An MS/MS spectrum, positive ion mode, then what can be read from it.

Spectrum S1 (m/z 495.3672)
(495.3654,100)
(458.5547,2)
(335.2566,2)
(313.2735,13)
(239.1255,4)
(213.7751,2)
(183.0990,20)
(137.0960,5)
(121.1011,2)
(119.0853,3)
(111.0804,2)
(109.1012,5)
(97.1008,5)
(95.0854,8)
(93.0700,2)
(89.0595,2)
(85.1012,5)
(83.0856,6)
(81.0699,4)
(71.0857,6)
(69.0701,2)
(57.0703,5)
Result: Ion formula probably C29H51O6+. Another ion of the same compound would help confirm this. RT = 8.5 min

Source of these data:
Source given for the study: environmental samples
Instrument: Q Exactive
Study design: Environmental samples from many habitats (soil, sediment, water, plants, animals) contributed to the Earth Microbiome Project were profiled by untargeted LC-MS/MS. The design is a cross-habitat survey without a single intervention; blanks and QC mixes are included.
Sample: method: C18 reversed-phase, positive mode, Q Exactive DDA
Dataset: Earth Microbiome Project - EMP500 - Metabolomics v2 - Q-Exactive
